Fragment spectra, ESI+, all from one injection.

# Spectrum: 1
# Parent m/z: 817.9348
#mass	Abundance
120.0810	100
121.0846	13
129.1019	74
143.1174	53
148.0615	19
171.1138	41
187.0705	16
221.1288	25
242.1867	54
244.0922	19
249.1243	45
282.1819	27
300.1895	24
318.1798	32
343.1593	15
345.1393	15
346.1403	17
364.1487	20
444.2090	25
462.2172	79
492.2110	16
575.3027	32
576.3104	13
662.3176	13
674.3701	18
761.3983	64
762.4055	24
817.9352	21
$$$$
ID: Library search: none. No formula scored well. Low-mass fragments fit 120.0810 C8H10N+. Observed at 281 s.

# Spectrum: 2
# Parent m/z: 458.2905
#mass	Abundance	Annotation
83.0871	6
135.0803	44	C9H11O+
136.0836	8
173.1034	8
209.1185	51	C12H17O3+
210.1189	20
211.1202	5
304.8593	5
376.2112	21	C21H30NO5+ (loss of C6H10)
377.2162	15
458.2896	100	C27H40NO5+ (precursor)
$$$$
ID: Ion formula probably C27H40NO5+. Observed at 298 s.

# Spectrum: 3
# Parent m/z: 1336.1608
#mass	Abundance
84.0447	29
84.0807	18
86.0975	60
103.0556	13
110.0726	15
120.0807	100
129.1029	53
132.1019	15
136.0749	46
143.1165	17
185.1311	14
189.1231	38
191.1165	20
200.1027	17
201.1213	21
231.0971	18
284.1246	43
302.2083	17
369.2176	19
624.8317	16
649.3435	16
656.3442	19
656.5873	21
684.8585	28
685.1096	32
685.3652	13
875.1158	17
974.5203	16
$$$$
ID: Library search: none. No formula scored well. Low-mass fragments fit 132.1019 C6H14NO2+, 129.1029 C6H13N2O+, 120.0807 C8H10N+, 84.0807 C5H10N+, 84.0447 C4H6NO+. Observed at 326 s.

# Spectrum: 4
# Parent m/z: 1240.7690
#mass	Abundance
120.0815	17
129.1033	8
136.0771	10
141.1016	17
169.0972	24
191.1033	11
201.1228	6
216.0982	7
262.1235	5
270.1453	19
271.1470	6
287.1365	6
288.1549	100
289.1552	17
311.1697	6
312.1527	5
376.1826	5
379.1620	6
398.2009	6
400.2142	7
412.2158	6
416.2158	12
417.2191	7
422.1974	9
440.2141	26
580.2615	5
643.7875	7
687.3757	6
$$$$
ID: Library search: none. No formula scored well. Low-mass fragments fit 169.0972 C8H13N2O2+, 120.0815 C8H10N+. Observed at 359 s.

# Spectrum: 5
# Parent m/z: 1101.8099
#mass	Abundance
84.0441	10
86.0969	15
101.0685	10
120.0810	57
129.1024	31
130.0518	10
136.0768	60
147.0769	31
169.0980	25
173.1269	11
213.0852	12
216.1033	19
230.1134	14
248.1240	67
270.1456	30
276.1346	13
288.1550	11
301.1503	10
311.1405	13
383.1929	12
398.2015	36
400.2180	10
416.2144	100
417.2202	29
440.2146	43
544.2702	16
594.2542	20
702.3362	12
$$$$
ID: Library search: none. No formula scored well. Low-mass fragments fit 169.0980 C8H13N2O2+, 147.0769 C5H11N2O3+, 129.1024 C6H13N2O+, 120.0810 C8H10N+, 86.0969 C5H12N+, 84.0441 C4H6NO+. Observed at 361 s.

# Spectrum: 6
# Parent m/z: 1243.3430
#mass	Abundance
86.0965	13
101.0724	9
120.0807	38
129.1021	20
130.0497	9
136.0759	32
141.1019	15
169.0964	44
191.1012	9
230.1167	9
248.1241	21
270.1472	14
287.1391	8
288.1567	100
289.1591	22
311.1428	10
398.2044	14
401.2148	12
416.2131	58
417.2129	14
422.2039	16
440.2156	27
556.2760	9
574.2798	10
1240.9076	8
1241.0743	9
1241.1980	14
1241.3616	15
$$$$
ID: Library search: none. No formula scored well. Low-mass fragments fit 136.0759 C8H10NO+, 130.0497 C5H8NO3+, 129.1021 C6H13N2O+, 120.0807 C8H10N+, 86.0965 C5H12N+. Observed at 362 s.

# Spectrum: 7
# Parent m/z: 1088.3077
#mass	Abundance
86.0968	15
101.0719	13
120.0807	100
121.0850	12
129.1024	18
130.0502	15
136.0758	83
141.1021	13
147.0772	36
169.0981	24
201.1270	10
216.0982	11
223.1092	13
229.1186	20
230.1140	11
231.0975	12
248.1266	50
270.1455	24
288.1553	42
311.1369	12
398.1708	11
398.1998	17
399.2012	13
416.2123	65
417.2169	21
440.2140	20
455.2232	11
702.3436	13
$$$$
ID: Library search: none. No formula scored well. Low-mass fragments fit 169.0981 C8H13N2O2+, 147.0772 C5H11N2O3+, 141.1021 C7H13N2O+, 136.0758 C8H10NO+, 130.0502 C5H8NO3+, 129.1024 C6H13N2O+, 120.0807 C8H10N+, 86.0968 C5H12N+. Observed at 370 s.

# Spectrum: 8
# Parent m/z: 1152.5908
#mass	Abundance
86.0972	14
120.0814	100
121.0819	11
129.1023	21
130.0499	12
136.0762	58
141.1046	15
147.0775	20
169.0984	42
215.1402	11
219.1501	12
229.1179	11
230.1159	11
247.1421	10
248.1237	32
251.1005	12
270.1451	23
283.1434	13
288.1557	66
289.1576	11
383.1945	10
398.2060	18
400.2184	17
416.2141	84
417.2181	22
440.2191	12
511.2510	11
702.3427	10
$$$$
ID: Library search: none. No formula scored well. Low-mass fragments fit 136.0762 C8H10NO+, 130.0499 C5H8NO3+, 129.1023 C6H13N2O+, 120.0814 C8H10N+, 86.0972 C5H12N+. Observed at 370 s.

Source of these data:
Organism: Homo sapiens
Acquired on: maXis
Preparation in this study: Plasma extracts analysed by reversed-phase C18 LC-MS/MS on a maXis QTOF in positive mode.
Material: blood plasma
Method: C18 reversed phase, positive mode, maXis QTOF
Project: ONR - Human-Plasma - QTOF
MassIVE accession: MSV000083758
